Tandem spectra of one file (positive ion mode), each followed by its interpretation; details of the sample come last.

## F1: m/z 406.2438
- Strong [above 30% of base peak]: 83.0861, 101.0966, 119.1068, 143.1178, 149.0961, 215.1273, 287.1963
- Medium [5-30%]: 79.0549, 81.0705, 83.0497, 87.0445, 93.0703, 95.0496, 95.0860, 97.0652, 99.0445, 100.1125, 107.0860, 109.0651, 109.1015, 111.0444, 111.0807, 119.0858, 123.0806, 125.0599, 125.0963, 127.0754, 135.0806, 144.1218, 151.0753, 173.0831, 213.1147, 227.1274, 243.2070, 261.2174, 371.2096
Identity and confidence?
C19H36NO8+; most likely C19H32O8 as [M+NH4]+. No structure assigned. This scan alone may not settle the call. tR 3.7 min.
Peak assignments: 79.0549: C6H7+ | 81.0705: C6H9+ | 83.0497: C5H7O+ | 83.0861: C6H11+ | 87.0445: C4H7O2+ | 93.0703: C7H9+ | 95.0496: C6H7O+ | 95.0860: C7H11+ | 97.0652: C6H9O+ | 99.0445: C5H7O2+ | 101.0966: C6H13O+ | 107.0860: C8H11+ | 109.0651: C7H9O+ | 109.1015: C8H13+ | 111.0444: C6H7O2+ | 111.0807: C7H11O+ | 119.0858: C9H11+ | 119.1068: C6H15O2+ | 125.0599: C7H9O2+ | 127.0754: C7H11O2+ | 149.0961: C10H13O+ | 151.0753: C9H11O2+ | 173.0831: C11H11NO+• | 213.1147: C14H15NO+• | 215.1273: C11H19O4+ loss of C8H17NO4 | 227.1274: C12H19O4+ loss of C7H17NO4

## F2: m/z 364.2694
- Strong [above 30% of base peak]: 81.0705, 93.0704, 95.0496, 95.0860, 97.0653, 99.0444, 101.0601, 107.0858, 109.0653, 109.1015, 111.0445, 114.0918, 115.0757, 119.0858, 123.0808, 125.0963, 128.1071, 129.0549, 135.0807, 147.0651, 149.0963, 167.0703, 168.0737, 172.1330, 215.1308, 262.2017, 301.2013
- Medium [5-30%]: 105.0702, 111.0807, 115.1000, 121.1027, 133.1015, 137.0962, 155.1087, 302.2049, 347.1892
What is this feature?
Small ions: 149.0963 C10H13O+, 129.0549 C6H9O3+, 119.0858 C9H11+, 115.0757 C6H11O2+, 114.0918 C6H12NO+, 111.0807 C7H11O+, 111.0445 C6H7O2+, 109.1015 C8H13+, 109.0653 C7H9O+, 107.0858 C8H11+, 105.0702 C8H9+, 101.0601 C5H9O2+, 99.0444 C5H7O2+, 97.0653 C6H9O+, 95.0860 C7H11+, 95.0496 C6H7O+, 93.0704 C7H9+, 81.0705 C6H9+. Formula: undetermined. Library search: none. tR 3.8 min.

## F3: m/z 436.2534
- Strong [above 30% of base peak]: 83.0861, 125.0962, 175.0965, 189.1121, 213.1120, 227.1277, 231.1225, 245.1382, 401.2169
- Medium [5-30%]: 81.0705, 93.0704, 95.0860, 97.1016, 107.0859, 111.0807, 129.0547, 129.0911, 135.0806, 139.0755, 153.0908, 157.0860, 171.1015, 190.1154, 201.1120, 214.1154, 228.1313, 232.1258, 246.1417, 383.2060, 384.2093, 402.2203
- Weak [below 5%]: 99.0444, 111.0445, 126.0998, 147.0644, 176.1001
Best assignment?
Tentative composition C20H38NO9+. tR 3.8 min.
Peak assignments: 81.0705: C6H9+ | 83.0861: C6H11+ | 93.0704: C7H9+ | 95.0860: C7H11+ | 97.1016: C7H13+ | 99.0444: C5H7O2+ | 107.0859: C8H11+ | 111.0445: C6H7O2+ | 111.0807: C7H11O+ | 129.0547: C6H9O3+ | 129.0911: C7H13O2+ | 139.0755: C8H11O2+ | 153.0908: C9H13O2+ | 157.0860: C8H13O3+ | 171.1015: C9H15O3+ | 175.0965: C8H15O4+ | 189.1121: C9H17O4+ | 201.1120: C10H17O4+ | 213.1120: C11H17O4+ | 227.1277: C12H19O4+ | 231.1225: C11H19O5+ | 245.1382: C12H21O5+ loss of C8H17NO4 | 383.2060: C20H31O7+ loss of 2 H2O + NH3 | 401.2169: C20H33O8+ loss of H2O + NH3

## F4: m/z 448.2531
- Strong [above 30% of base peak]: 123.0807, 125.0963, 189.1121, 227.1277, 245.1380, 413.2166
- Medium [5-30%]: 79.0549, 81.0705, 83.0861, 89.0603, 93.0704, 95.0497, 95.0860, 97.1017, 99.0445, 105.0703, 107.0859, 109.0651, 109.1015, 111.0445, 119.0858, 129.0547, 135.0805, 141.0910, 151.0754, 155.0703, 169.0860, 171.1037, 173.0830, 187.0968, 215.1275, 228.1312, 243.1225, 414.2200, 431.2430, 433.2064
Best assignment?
Tentative composition C21H38NO9+. tR 3.8 min.
Peak assignments: 79.0549: C6H7+ | 81.0705: C6H9+ | 83.0861: C6H11+ | 89.0603: C4H9O2+ | 93.0704: C7H9+ | 95.0497: C6H7O+ | 95.0860: C7H11+ | 97.1017: C7H13+ | 99.0445: C5H7O2+ | 105.0703: C8H9+ | 107.0859: C8H11+ | 109.0651: C7H9O+ | 109.1015: C8H13+ | 111.0445: C6H7O2+ | 119.0858: C9H11+ | 129.0547: C6H9O3+ | 141.0910: C8H13O2+ | 151.0754: C9H11O2+ | 155.0703: C8H11O3+ | 169.0860: C9H13O3+ | 187.0968: C9H15O4+ | 189.1121: C9H17O4+ | 215.1275: C11H19O4+ | 227.1277: C12H19O4+ | 243.1225: C12H19O5+ | 245.1380: C12H21O5+ | 413.2166: C21H33O8+ loss of H2O + NH3

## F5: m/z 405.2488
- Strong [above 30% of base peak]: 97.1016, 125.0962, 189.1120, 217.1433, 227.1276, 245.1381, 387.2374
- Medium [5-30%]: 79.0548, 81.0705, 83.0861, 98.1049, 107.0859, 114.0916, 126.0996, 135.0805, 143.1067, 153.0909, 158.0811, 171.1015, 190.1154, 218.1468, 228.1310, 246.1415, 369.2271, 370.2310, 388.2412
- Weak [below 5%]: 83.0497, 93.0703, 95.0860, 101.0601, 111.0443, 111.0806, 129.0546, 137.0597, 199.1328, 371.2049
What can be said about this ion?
Tentative composition C20H37O8+. tR 3.8 min.
Peak assignments: 79.0548: C6H7+ | 81.0705: C6H9+ | 83.0861: C6H11+ | 93.0703: C7H9+ | 95.0860: C7H11+ | 97.1016: C7H13+ | 107.0859: C8H11+ | 143.1067: C8H15O2+ | 153.0909: C9H13O2+ | 171.1015: C9H15O3+ | 189.1120: C9H17O4+ | 199.1328: C11H19O3+ | 217.1433: C11H21O4+ loss of C9H16O4 | 227.1276: C12H19O4+ loss of C8H18O4 | 245.1381: C12H21O5+ loss of C8H16O3 | 369.2271: C20H33O6+ loss of 2 H2O | 387.2374: C20H35O7+ loss of H2O

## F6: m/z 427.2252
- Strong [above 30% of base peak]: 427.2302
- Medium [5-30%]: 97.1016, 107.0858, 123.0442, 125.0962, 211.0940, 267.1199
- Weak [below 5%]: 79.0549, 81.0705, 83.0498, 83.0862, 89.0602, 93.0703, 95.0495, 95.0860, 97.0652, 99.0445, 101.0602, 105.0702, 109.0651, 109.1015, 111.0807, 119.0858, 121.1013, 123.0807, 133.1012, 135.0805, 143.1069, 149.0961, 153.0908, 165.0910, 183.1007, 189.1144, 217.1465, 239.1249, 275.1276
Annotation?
Small ions: 143.1069 C8H15O2+, 123.0442 C7H7O2+, 121.1013 C9H13+, 119.0858 C9H11+, 111.0807 C7H11O+, 109.1015 C8H13+, 109.0651 C7H9O+, 107.0858 C8H11+, 105.0702 C8H9+, 101.0602 C5H9O2+, 99.0445 C5H7O2+, 97.1016 C7H13+, 97.0652 C6H9O+, 95.0860 C7H11+, 95.0495 C6H7O+, 93.0703 C7H9+, 89.0602 C4H9O2+, 83.0862 C6H11+, 83.0498 C5H7O+, 81.0705 C6H9+, 79.0549 C6H7+. Possible markers: 89.0602 (polyethylene glycol unit). Formula: undetermined. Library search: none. tR 3.8 min.

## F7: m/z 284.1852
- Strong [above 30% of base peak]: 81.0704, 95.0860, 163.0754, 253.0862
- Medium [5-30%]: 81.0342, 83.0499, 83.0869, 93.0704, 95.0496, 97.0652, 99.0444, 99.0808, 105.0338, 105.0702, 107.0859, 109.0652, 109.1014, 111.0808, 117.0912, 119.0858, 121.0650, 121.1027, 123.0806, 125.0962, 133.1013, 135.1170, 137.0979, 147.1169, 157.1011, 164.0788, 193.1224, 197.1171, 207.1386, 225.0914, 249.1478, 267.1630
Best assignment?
C15H26NO4+; most likely C15H22O4 as [M+NH4]+. No structure assigned. tR 3.8 min.
Peak assignments: 81.0342: C5H5O+ | 81.0704: C6H9+ | 83.0499: C5H7O+ | 93.0704: C7H9+ loss of C8H17NO4 | 95.0496: C6H7O+ loss of C9H19NO3 | 95.0860: C7H11+ loss of C8H15NO4 | 97.0652: C6H9O+ loss of C9H17NO3 | 99.0444: C5H7O2+ loss of C10H19NO2 | 99.0808: C6H11O+ loss of C9H15NO3 | 105.0338: C7H5O+ loss of C8H21NO3 | 105.0702: C8H9+ loss of C7H17NO4 | 107.0859: C8H11+ loss of C7H15NO4 | 109.0652: C7H9O+ loss of C8H17NO3 | 109.1014: C8H13+ loss of C7H13NO4 | 111.0808: C7H11O+ loss of C8H15NO3 | 117.0912: C6H13O2+ loss of C9H13NO2 | 119.0858: C9H11+ loss of C6H15NO4 | 121.0650: C8H9O+ loss of C7H17NO3 | 135.1170: C10H15+ loss of C5H11NO4 | 147.1169: C11H15+ loss of C4H11NO4 | 157.1011: C12H13+ loss of C3H13NO4 | 193.1224: C12H17O2+ loss of C3H9NO2 | 197.1171: C11H17O3+ loss of C4H9NO | 207.1386: C13H19O2+ loss of C2H7NO2 | 249.1478: C15H21O3+ loss of H2O + NH3

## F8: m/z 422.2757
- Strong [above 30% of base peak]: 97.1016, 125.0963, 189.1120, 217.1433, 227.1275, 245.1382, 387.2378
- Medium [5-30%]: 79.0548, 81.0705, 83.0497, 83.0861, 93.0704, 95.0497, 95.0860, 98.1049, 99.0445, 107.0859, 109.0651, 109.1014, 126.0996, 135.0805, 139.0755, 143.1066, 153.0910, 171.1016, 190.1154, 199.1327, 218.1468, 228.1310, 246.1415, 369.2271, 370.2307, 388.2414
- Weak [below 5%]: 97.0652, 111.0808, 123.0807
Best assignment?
Tentative composition C20H40NO8+. tR 3.8 min.
Peak assignments: 79.0548: C6H7+ | 81.0705: C6H9+ | 83.0497: C5H7O+ | 83.0861: C6H11+ | 93.0704: C7H9+ | 95.0497: C6H7O+ | 95.0860: C7H11+ | 97.0652: C6H9O+ | 97.1016: C7H13+ | 99.0445: C5H7O2+ | 107.0859: C8H11+ | 109.0651: C7H9O+ | 109.1014: C8H13+ | 111.0808: C7H11O+ | 139.0755: C8H11O2+ | 143.1066: C8H15O2+ | 153.0910: C9H13O2+ | 171.1016: C9H15O3+ | 189.1120: C9H17O4+ | 199.1327: C11H19O3+ | 217.1433: C11H21O4+ | 227.1275: C12H19O4+ loss of C8H21NO4 | 245.1382: C12H21O5+ loss of C8H19NO3 | 369.2271: C20H33O6+ loss of 2 H2O + NH3 | 387.2378: C20H35O7+ loss of H2O + NH3

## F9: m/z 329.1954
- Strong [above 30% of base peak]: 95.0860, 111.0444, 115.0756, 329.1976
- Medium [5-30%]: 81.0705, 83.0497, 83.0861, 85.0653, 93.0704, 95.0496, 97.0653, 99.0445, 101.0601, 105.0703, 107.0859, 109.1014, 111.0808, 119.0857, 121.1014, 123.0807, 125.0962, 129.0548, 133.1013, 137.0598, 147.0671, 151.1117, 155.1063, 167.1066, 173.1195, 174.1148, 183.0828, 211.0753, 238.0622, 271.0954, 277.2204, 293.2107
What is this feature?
Tentative composition C17H29O6+. tR 3.8 min.
Peak assignments: 81.0705: C6H9+ | 83.0497: C5H7O+ | 83.0861: C6H11+ | 85.0653: C5H9O+ | 93.0704: C7H9+ | 95.0496: C6H7O+ | 95.0860: C7H11+ | 97.0653: C6H9O+ | 99.0445: C5H7O2+ | 101.0601: C5H9O2+ | 105.0703: C8H9+ | 107.0859: C8H11+ | 109.1014: C8H13+ | 111.0444: C6H7O2+ | 111.0808: C7H11O+ | 115.0756: C6H11O2+ | 119.0857: C9H11+ | 121.1014: C9H13+ | 129.0548: C6H9O3+ | 137.0598: C8H9O2+ loss of C9H20O4 | 151.1117: C10H15O+ loss of C7H14O5 | 155.1063: C9H15O2+ loss of C8H14O4 | 167.1066: C10H15O2+ loss of C7H14O4 | 329.1976: C17H29O6+ precursor

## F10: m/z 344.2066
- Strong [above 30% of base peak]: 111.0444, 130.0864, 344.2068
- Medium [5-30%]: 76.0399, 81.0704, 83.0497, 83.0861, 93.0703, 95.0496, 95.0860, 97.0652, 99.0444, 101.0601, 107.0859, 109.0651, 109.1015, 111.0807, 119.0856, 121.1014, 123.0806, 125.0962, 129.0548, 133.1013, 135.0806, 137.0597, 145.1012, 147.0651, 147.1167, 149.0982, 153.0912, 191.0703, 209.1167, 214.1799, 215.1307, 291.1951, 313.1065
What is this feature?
Tentative composition C17H30NO6+. This spectrum alone may not be enough to confirm it. tR 3.9 min.
Peak assignments: 76.0399: C2H6NO2+ | 81.0704: C6H9+ | 83.0497: C5H7O+ | 83.0861: C6H11+ | 93.0703: C7H9+ | 95.0496: C6H7O+ | 95.0860: C7H11+ | 97.0652: C6H9O+ | 99.0444: C5H7O2+ | 101.0601: C5H9O2+ | 107.0859: C8H11+ | 109.0651: C7H9O+ | 109.1015: C8H13+ | 111.0444: C6H7O2+ | 111.0807: C7H11O+ | 119.0856: C9H11+ | 121.1014: C9H13+ | 129.0548: C6H9O3+ | 130.0864: C6H12NO2+ | 137.0597: C8H9O2+ | 145.1012: C11H13+ loss of C6H17NO6 | 147.0651: C6H11O4+ loss of C11H19NO2 | 147.1167: C11H15+ loss of C6H15NO6 | 153.0912: C9H13O2+ loss of C8H17NO4 | 209.1167: C12H17O3+ loss of C5H13NO3 | 214.1799: C12H24NO2+ loss of C5H6O4 | 215.1307: C14H17NO+• | 344.2068: C17H30NO6+ precursor

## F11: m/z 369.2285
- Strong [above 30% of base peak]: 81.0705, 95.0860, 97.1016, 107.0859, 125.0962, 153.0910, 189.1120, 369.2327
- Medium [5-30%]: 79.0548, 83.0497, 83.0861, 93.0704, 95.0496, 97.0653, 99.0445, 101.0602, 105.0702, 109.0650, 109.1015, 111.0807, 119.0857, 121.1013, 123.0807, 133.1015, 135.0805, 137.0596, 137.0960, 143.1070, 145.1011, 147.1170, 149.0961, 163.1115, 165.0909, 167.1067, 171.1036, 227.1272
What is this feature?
Small ions: 147.1170 C11H15+, 145.1011 C11H13+, 143.1070 C8H15O2+, 121.1013 C9H13+, 119.0857 C9H11+, 111.0807 C7H11O+, 109.1015 C8H13+, 109.0650 C7H9O+, 107.0859 C8H11+, 105.0702 C8H9+, 101.0602 C5H9O2+, 99.0445 C5H7O2+, 97.1016 C7H13+, 97.0653 C6H9O+, 95.0860 C7H11+, 95.0496 C6H7O+, 93.0704 C7H9+, 83.0861 C6H11+, 83.0497 C5H7O+, 81.0705 C6H9+, 79.0548 C6H7+. Candidate ion formulas, none certain: C20H33O6+ (100% of fragment height). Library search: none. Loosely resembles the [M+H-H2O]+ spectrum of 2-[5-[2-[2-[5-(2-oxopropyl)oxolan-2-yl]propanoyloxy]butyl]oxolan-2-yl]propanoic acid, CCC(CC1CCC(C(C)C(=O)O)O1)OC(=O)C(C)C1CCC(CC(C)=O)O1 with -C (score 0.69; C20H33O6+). tR 3.9 min.

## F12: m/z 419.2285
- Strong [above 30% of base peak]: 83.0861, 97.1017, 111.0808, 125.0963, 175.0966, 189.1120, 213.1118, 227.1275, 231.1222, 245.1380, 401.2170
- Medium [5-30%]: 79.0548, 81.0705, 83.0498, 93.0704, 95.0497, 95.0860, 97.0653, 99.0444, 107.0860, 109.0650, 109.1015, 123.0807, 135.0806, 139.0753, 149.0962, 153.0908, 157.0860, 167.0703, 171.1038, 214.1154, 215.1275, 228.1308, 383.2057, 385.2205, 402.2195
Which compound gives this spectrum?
Tentative composition C20H35O9+. tR 3.9 min.
Peak assignments: 79.0548: C6H7+ | 81.0705: C6H9+ | 83.0498: C5H7O+ | 83.0861: C6H11+ | 93.0704: C7H9+ | 95.0497: C6H7O+ | 95.0860: C7H11+ | 97.0653: C6H9O+ | 97.1017: C7H13+ | 99.0444: C5H7O2+ | 107.0860: C8H11+ | 109.0650: C7H9O+ | 109.1015: C8H13+ | 111.0808: C7H11O+ | 139.0753: C8H11O2+ | 149.0962: C10H13O+ | 153.0908: C9H13O2+ | 157.0860: C8H13O3+ | 167.0703: C9H11O3+ | 175.0966: C8H15O4+ | 189.1120: C9H17O4+ | 213.1118: C11H17O4+ | 215.1275: C11H19O4+ | 227.1275: C12H19O4+ loss of C8H16O5 | 231.1222: C11H19O5+ loss of C9H16O4 | 245.1380: C12H21O5+ loss of C8H14O4 | 383.2057: C20H31O7+ loss of 2 H2O | 401.2170: C20H33O8+ loss of H2O

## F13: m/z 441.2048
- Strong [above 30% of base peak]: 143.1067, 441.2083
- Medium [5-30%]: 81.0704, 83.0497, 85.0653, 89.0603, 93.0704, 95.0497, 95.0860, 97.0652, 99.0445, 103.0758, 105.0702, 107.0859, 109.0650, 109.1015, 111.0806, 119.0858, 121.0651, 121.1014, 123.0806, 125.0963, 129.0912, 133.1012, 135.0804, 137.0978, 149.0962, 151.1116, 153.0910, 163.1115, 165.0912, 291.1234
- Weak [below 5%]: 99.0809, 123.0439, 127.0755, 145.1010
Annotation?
Small ions: 145.1010 C11H13+, 129.0912 C7H13O2+, 127.0755 C7H11O2+, 121.1014 C9H13+, 121.0651 C8H9O+, 119.0858 C9H11+, 111.0806 C7H11O+, 109.1015 C8H13+, 109.0650 C7H9O+, 107.0859 C8H11+, 105.0702 C8H9+, 103.0758 C5H11O2+, 99.0809 C6H11O+, 99.0445 C5H7O2+, 97.0652 C6H9O+, 95.0860 C7H11+, 95.0497 C6H7O+, 93.0704 C7H9+, 89.0603 C4H9O2+, 85.0653 C5H9O+, 83.0497 C5H7O+, 81.0704 C6H9+. Possible markers: 89.0603 (polyethylene glycol unit). Formula: undetermined. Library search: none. tR 3.9 min.

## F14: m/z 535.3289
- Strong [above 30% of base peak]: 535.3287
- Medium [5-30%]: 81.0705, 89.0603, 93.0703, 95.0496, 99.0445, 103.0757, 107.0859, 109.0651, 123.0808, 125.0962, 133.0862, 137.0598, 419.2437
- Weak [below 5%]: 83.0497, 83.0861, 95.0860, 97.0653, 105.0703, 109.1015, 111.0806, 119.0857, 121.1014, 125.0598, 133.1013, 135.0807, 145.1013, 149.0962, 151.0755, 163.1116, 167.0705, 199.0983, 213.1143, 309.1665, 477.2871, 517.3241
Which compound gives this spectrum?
Small ions: 145.1013 C11H13+, 125.0598 C7H9O2+, 121.1014 C9H13+, 119.0857 C9H11+, 111.0806 C7H11O+, 109.1015 C8H13+, 109.0651 C7H9O+, 107.0859 C8H11+, 105.0703 C8H9+, 103.0757 C5H11O2+, 99.0445 C5H7O2+, 97.0653 C6H9O+, 95.0860 C7H11+, 95.0496 C6H7O+, 93.0703 C7H9+, 89.0603 C4H9O2+, 83.0861 C6H11+, 83.0497 C5H7O+, 81.0705 C6H9+. Possible markers: 89.0603 (polyethylene glycol unit). Candidate ion formulas, none certain: C30H47O8+ (96% of fragment height). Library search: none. tR 3.9 min.

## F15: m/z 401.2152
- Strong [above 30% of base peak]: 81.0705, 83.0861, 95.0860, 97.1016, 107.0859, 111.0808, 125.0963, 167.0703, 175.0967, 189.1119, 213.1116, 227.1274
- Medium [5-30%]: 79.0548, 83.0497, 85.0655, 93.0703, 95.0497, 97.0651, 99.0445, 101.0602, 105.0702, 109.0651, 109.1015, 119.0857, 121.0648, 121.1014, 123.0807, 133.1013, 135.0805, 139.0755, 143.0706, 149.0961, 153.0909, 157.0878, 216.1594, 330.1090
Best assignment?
Small ions: 143.0706 C7H11O3+, 121.1014 C9H13+, 119.0857 C9H11+, 111.0808 C7H11O+, 109.1015 C8H13+, 109.0651 C7H9O+, 107.0859 C8H11+, 105.0702 C8H9+, 101.0602 C5H9O2+, 99.0445 C5H7O2+, 97.1016 C7H13+, 97.0651 C6H9O+, 95.0860 C7H11+, 95.0497 C6H7O+, 93.0703 C7H9+, 85.0655 C5H9O+, 83.0861 C6H11+, 83.0497 C5H7O+, 81.0705 C6H9+, 79.0548 C6H7+. Candidate ion formulas, none certain: C20H33O8+ (96% of fragment height). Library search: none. tR 3.9 min.

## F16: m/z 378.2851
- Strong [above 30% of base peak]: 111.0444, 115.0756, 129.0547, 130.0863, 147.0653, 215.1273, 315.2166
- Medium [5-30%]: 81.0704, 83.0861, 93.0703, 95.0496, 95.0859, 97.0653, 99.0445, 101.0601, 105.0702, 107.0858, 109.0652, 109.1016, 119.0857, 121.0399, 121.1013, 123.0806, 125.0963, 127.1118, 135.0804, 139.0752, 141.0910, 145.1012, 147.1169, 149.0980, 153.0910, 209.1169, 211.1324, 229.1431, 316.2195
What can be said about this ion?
Candidate ion formulas, none certain: C19H40NO6+ (85% of fragment height). Under C19H40NO6+: fragments: 315.2166 C17H31O5+, 153.0910 C9H13O2+, 147.1169 C11H15+, 147.0653 C6H11O4+, 145.1012 C11H13+, 141.0910 C8H13O2+, 139.0752 C8H11O2+, 129.0547 C6H9O3+, 127.1118 C8H15O+, 121.1013 C9H13+, 119.0857 C9H11+, 115.0756 C6H11O2+, 111.0444 C6H7O2+, 109.1016 C8H13+, 109.0652 C7H9O+, 107.0858 C8H11+, 105.0702 C8H9+, 101.0601 C5H9O2+, 99.0445 C5H7O2+, 97.0653 C6H9O+, 95.0859 C7H11+, 95.0496 C6H7O+, 93.0703 C7H9+, 83.0861 C6H11+, 81.0704 C6H9+. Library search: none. tR 3.9 min.

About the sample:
Listed for the study as a whole: Homo sapiens, environmental samples
Instrument: Orbitrap (Q-Exactive)
Study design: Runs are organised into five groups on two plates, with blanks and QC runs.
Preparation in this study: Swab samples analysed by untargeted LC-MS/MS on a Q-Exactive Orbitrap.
Material: swab
MassIVE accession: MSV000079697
